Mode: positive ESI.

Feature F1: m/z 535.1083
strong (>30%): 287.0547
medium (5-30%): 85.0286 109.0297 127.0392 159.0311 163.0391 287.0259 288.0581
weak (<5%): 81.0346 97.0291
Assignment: [M+H]+ of C24H22O14; probably UNII-Y21Y84KXUM, O=C(O)CC(=O)OCC1OC(Oc2c(-c3ccc(O)cc3)oc3cc(O)cc(O)c3c2=O)C(O)C(O)C1O or a near isomer. Observed at 2.9 min.
Assigned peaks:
  m/z 287.0547 C15H11O6+
  m/z 287.0259 C7H11O12+
  m/z 163.0391 C9H7O3+
  m/z 127.0392 C6H7O3+
  m/z 85.0286 C4H5O2+
Structure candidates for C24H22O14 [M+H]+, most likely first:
  UNII-Y21Y84KXUM, O=C(O)CC(=O)OCC1OC(Oc2c(-c3ccc(O)cc3)oc3cc(O)cc(O)c3c2=O)C(O)C(O)C1O (0.72)
  not listed (0.28)

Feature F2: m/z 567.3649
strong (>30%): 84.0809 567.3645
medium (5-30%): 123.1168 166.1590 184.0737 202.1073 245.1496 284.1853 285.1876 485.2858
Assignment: Possibly a dimer of the ion at 284.1853. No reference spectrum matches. Candidate ion formulas, none certain: C30H51N2O8+, score 0.14. Fragments with one fitting formula: 166.1590 C11H20N+, 84.0809 C5H10N+. Possible markers: 84.0809 (lysine or pipecolate immonium). Observed at 2.9 min.

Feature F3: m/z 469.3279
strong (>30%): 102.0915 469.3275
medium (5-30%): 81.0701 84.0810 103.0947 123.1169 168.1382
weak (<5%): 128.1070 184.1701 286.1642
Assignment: Ion formula probably C25H45N2O6+. Observed at 2.9 min.
Assigned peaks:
  m/z 469.3275 C25H45N2O6+ (precursor)
  m/z 286.1642 C14H24NO5+
  m/z 168.1382 C10H18NO+
  m/z 102.0915 C5H12NO+
  m/z 84.0810 C5H10N+
  m/z 81.0701 C6H9+

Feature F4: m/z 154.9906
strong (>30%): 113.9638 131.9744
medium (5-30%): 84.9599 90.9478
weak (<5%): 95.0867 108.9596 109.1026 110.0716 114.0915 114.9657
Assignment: Likely inorganic or metal-containing ion. Observed at 2.9 min.

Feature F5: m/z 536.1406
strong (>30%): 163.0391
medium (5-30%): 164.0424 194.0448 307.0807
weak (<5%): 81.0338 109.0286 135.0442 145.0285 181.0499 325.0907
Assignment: Likely formula C24H22O13 ([M+NH4]+, ion C24H26NO13+). Observed at 2.9 min.
Assigned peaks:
  m/z 307.0807 C15H15O7+
  m/z 194.0448 C9H8NO4+
  m/z 163.0391 C9H7O3+
  m/z 145.0285 C9H5O2+

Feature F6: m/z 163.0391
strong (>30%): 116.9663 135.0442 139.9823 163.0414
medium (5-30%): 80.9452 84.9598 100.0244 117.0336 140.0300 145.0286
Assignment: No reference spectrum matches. No confident formula. Losses from the precursor: H2O to 145.0286, CO to 135.0442, CH2O2 to 117.0336. Observed at 2.9 min.

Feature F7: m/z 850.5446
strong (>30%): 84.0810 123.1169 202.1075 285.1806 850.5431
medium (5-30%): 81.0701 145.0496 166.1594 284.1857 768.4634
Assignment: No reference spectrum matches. No confident formula. Fragments with one fitting formula: 166.1594 C11H20N+, 84.0810 C5H10N+, 81.0701 C6H9+. Possible markers: 84.0810 (lysine or pipecolate immonium). Observed at 3.0 min.

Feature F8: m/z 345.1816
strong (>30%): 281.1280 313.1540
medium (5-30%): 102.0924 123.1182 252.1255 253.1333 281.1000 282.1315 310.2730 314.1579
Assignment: Likely formula C19H24N2O4 ([M+H]+, ion C19H25N2O4+). Observed at 3.0 min.
Assigned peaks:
  m/z 313.1540 C18H21N2O3+ (CH4O lost)
  m/z 281.1280 C17H17N2O2+ (C2H8O2 lost)
  m/z 253.1333 C16H17N2O+ (C3H8O3 lost)
  m/z 252.1255 C16H16N2O+•
  m/z 102.0924 C5H12NO+

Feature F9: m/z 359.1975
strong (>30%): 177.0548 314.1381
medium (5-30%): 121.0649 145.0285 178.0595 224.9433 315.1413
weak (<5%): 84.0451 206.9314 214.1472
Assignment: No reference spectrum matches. Candidate ion formulas, none certain: C20H27N2O4+, score 0.28. Observed at 3.0 min.

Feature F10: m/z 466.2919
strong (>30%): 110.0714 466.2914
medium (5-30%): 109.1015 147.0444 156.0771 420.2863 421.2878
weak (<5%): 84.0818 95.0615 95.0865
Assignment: Ion formula probably C24H40N3O6+. Observed at 3.0 min.
Assigned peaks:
  m/z 466.2914 C24H40N3O6+ (precursor)
  m/z 420.2863 C23H38N3O4+ (CH2O2 lost)
  m/z 156.0771 C6H10N3O2+
  m/z 147.0444 C9H7O2+
  m/z 110.0714 C5H8N3+
  m/z 109.1015 C8H13+
  m/z 95.0865 C7H11+
  m/z 84.0818 C5H10N+

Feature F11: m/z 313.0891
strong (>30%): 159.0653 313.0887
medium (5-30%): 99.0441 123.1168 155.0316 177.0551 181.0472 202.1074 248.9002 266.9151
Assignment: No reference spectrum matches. No confident formula. Losses from the precursor: C5H8O4 to 181.0472. Observed at 3.0 min.

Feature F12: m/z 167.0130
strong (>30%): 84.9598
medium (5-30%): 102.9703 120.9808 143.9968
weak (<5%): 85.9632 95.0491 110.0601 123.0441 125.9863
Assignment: Likely inorganic or metal-containing ion. Observed at 3.1 min.

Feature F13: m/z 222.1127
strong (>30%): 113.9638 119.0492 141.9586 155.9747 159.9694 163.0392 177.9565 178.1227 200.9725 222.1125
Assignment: The ion is C12H16NO3+. This scan alone may not settle the call. Some main peaks are unassigned, so the spectrum may be mixed. Observed at 3.1 min.

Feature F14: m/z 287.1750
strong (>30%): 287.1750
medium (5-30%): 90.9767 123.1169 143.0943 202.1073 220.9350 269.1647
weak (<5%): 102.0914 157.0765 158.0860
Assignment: Likely formula C17H22N2O2 ([M+H]+, ion C17H23N2O2+). This scan alone may not settle the call. Observed at 3.1 min.
Assigned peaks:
  m/z 287.1750 C17H23N2O2+ (precursor)
  m/z 269.1647 C17H21N2O+ (H2O lost)
  m/z 157.0765 C10H9N2+
  m/z 102.0914 C5H12NO+

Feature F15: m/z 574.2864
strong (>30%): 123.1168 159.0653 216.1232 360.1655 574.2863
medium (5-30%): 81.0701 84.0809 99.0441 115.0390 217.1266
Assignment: Ion formula probably C27H44NO12+. Observed at 3.1 min.
Assigned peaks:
  m/z 574.2863 C27H44NO12+ (precursor)
  m/z 360.1655 C16H26NO8+
  m/z 216.1232 C10H18NO4+
  m/z 159.0653 C7H11O4+
  m/z 115.0390 C5H7O3+
  m/z 99.0441 C5H7O2+
  m/z 84.0809 C5H10N+
  m/z 81.0701 C6H9+

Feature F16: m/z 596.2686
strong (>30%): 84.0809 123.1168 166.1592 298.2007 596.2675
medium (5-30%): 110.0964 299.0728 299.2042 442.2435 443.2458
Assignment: Ion formula probably C27H43NNaO12+. Another ion of the same compound would help confirm this. Observed at 3.2 min.
Assigned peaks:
  m/z 596.2675 C27H43NNaO12+ (precursor)
  m/z 299.0728 C11H16NaO8+
  m/z 166.1592 C11H20N+
  m/z 110.0964 C7H12N+
  m/z 84.0809 C5H10N+

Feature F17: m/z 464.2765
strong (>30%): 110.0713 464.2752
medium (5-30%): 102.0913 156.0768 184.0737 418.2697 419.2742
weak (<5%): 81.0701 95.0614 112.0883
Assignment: Likely formula C24H37N3O6 ([M+H]+, ion C24H38N3O6+). Observed at 3.2 min.
Assigned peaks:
  m/z 464.2752 C24H38N3O6+ (precursor)
  m/z 418.2697 C23H36N3O4+ (CH2O2 lost)
  m/z 184.0737 C9H12O4+•
  m/z 156.0768 C6H10N3O2+
  m/z 110.0713 C5H8N3+
  m/z 102.0913 C5H12NO+
  m/z 95.0614 C5H7N2+
  m/z 81.0701 C6H9+

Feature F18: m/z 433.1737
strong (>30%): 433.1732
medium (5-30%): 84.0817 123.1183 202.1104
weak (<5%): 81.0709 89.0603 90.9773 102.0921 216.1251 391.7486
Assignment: [M+Na]+ of C23H26N2O5; best candidate, uncertain: COc1cc(C=CC(=O)NCCCCNC(=O)C=Cc2ccc(O)cc2)ccc1O. Another ion of the same compound would help confirm this. Observed at 3.2 min.
Assigned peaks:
  m/z 433.1732 C23H26N2NaO5+ (precursor)
  m/z 216.1251 C13H16N2O+•
  m/z 202.1104 C12H14N2O+•
  m/z 102.0921 C5H12NO+
  m/z 84.0817 C5H10N+
  m/z 81.0709 C6H9+

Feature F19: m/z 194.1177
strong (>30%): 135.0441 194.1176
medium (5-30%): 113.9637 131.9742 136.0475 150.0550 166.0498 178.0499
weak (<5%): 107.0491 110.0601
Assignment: Likely formula C11H15NO2 ([M+H]+, ion C11H16NO2+). Observed at 3.2 min.
Assigned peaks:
  m/z 194.1176 C11H16NO2+ (precursor)
  m/z 150.0550 C8H8NO2+ (C3H8 lost)
  m/z 135.0441 C8H7O2+ (C3H9N lost)
  m/z 110.0601 C6H8NO+ (C5H8O lost)
  m/z 107.0491 C7H7O+ (C4H9NO lost)

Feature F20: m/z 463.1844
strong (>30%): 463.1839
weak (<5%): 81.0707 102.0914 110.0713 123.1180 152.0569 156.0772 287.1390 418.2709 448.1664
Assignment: The ion is C24H28N2NaO6+. Another ion of the same compound would help confirm this. Observed at 3.2 min.

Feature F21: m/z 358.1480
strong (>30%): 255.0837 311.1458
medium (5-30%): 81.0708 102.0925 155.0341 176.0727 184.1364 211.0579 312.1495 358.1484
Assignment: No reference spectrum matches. No confident formula. Fragments with one fitting formula: 81.0708 C6H9+. Observed at 3.2 min.

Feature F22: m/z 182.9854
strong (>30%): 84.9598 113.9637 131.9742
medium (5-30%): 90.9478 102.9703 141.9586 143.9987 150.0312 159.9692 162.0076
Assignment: Likely inorganic or metal-containing ion. Observed at 3.2 min.

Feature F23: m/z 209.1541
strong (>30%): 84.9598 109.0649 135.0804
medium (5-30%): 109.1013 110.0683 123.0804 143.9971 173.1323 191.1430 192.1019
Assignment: Likely formula C13H20O2 ([M+H]+, ion C13H21O2+). Observed at 3.2 min.
Assigned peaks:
  m/z 191.1430 C13H19O+ (H2O lost)
  m/z 173.1323 C13H17+ (2 H2O lost)
  m/z 135.0804 C9H11O+ (C4H10O lost)
  m/z 123.0804 C8H11O+ (C5H10O lost)
  m/z 109.1013 C8H13+
  m/z 109.0649 C7H9O+

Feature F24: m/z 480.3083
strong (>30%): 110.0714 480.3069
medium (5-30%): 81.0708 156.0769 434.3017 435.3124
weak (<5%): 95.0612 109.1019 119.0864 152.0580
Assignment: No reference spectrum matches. No confident formula. Losses from the precursor: CH2O2 to 434.3017. Fragments with one fitting formula: 119.0864 C9H11+, 109.1019 C8H13+, 95.0612 C5H7N2+, 81.0708 C6H9+. Observed at 3.3 min.

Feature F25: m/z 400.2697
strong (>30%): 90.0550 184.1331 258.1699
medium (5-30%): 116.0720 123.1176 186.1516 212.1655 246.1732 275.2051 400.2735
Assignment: Ion formula probably C21H38NO6+. This scan alone may not settle the call. Observed at 3.3 min.
Assigned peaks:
  m/z 400.2735 C21H38NO6+ (precursor)
  m/z 258.1699 C13H24NO4+
  m/z 212.1655 C12H22NO2+
  m/z 184.1331 C10H18NO2+
  m/z 90.0550 C3H8NO2+

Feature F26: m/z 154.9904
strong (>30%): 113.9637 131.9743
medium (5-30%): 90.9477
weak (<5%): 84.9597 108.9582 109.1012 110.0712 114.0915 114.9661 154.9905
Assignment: Likely inorganic or metal-containing ion. Observed at 3.3 min.

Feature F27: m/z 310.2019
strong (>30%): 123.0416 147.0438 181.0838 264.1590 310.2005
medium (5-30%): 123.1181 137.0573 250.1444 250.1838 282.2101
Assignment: Ion formula probably C17H28NO4+. Observed at 3.3 min.

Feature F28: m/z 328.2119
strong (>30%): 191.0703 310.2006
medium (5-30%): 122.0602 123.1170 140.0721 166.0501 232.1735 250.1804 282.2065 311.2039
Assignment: Ion formula probably C17H30NO5+. This scan alone may not settle the call. Observed at 3.3 min.
Assigned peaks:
  m/z 310.2006 C17H28NO4+ (H2O lost)
  m/z 282.2065 C16H28NO3+ (CH2O2 lost)
  m/z 250.1804 C15H24NO2+ (C2H6O3 lost)
  m/z 166.0501 C8H8NO3+
  m/z 122.0602 C7H8NO+

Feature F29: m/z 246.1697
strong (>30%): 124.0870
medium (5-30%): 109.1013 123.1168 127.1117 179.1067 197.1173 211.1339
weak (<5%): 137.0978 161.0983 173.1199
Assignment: Likely formula C12H20O4 ([M+NH4]+, ion C12H24NO4+). Observed at 3.3 min.

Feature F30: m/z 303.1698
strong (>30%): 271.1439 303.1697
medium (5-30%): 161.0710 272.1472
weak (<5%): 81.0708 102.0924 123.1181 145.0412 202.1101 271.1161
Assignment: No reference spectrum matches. Candidate ion formulas, none certain: C17H23N2O3+, score 0.45. Losses from the precursor: CH4O to 271.1439. Observed at 3.4 min.

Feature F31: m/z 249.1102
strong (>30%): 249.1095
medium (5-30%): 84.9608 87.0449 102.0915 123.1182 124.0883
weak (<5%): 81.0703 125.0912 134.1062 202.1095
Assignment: Ion formula probably C12H18NaO4+. This scan alone may not settle the call. Observed at 3.4 min.

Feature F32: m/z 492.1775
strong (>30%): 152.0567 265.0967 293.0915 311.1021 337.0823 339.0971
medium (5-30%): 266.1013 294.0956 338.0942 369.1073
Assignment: Ion formula probably C26H26N3O7+. Observed at 3.4 min.
Assigned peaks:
  m/z 369.1073 C19H17N2O6+
  m/z 339.0971 C18H15N2O5+
  m/z 338.0942 C23H14O3+•
  m/z 337.0823 C18H13N2O5+
  m/z 311.1021 C17H15N2O4+
  m/z 293.0915 C17H13N2O3+
  m/z 265.0967 C16H13N2O2+

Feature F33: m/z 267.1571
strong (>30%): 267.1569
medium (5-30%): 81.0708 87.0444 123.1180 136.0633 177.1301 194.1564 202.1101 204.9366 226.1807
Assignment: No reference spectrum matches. No confident formula. Fragments with one fitting formula: 87.0444 C4H7O2+, 81.0708 C6H9+. Observed at 3.4 min.

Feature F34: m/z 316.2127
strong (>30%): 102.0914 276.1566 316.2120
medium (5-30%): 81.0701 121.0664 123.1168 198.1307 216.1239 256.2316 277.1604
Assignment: Ion formula probably C16H30NO5+. This scan alone may not settle the call. Observed at 3.4 min.

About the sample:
Sample origin: Zea mays
Acquired on: Q-Exactive
Preparation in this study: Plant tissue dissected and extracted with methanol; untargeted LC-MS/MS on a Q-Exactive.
Extract: methanol
Treatment: untreated control
Material: corn plant tissue
Project: Corn-Bacillus Interaction V
